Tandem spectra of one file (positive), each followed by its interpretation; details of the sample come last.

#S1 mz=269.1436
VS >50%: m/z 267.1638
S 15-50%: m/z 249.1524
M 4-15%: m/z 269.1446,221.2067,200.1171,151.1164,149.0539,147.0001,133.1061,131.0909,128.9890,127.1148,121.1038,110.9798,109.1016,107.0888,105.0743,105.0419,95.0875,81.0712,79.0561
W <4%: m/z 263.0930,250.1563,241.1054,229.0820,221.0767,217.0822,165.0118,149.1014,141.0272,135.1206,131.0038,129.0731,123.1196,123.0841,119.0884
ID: Small ions: 95.0875 C7H11+, 81.0712 C6H9+. It comes off at 5.3 min.

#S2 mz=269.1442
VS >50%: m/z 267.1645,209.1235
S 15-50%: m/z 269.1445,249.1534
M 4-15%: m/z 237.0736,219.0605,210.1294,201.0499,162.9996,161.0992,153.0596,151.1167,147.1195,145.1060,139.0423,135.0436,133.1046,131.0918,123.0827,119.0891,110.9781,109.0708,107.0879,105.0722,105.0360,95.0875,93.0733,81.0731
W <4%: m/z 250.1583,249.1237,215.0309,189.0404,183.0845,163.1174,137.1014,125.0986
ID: Precursor loses C2H4O2 to 209.1235. Small ions: 95.0875 C7H11+. It comes off at 5.4 min.

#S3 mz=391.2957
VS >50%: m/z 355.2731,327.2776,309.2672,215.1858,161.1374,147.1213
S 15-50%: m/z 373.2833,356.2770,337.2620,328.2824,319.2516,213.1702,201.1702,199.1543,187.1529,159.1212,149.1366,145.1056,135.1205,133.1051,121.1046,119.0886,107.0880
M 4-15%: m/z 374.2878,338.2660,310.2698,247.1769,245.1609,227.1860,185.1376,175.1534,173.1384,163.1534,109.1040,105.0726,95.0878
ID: Precursor loses H2O to 373.2833, 2 H2O to 355.2731, 3 H2O to 337.2620, CH2O2 + H2O to 327.2776. It comes off at 5.4 min.

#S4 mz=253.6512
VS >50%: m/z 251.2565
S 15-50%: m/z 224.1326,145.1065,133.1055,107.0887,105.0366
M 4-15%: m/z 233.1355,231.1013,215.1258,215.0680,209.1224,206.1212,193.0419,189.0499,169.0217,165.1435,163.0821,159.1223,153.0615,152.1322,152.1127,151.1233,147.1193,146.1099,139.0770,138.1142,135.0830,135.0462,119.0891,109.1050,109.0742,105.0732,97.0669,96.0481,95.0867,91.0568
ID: Unknown. It comes off at 5.5 min.

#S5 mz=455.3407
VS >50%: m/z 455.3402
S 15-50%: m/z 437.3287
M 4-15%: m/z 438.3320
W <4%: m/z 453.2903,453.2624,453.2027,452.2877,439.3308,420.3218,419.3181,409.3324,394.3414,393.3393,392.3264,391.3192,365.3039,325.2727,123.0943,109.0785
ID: Precursor loses H2O to 437.3287. Ranked ion formulas (unconfirmed): C26H47O6+, score 0.77. If right, neutral C26H46O6, [M+H]+. Assuming C26H47O6+: main product ions: 437.3287 C26H45O5+, 419.3181 C26H43O4+, 393.3393 C25H45O3+, 391.3192 C25H43O3+. It comes off at 5.5 min.

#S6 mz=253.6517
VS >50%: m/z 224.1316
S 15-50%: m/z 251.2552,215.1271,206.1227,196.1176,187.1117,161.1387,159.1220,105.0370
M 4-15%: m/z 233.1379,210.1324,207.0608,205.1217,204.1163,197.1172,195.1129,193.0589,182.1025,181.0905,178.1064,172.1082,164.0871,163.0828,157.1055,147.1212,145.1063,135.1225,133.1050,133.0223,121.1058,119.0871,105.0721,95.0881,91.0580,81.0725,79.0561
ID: Unassigned. It comes off at 5.6 min.

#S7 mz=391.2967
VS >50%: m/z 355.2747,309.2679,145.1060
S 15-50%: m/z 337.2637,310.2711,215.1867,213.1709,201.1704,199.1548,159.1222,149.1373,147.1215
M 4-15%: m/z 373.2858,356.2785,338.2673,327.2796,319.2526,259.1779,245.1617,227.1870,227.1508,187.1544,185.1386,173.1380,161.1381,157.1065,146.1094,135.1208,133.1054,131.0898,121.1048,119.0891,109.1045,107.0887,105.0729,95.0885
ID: Precursor loses 2 H2O to 355.2747, 3 H2O to 337.2637. It comes off at 5.6 min.

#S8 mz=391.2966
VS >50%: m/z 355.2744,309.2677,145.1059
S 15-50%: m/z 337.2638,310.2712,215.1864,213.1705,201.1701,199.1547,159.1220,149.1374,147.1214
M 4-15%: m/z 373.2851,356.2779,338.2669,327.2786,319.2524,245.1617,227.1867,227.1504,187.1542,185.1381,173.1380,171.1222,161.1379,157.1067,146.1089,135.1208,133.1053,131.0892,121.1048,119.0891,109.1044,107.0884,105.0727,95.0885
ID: Precursor loses 2 H2O to 355.2744, 3 H2O to 337.2638. It comes off at 5.6 min.

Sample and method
Species: Homo sapiens
Mass spectrometer: impact
Study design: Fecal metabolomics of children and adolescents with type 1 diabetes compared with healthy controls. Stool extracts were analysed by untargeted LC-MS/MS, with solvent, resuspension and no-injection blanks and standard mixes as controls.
Extract: methanol-water (1:1)
Clinical group: type 1 diabetes
Method: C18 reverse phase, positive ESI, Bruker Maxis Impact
Material: feces
Data set: SEED Grants - - Fecal
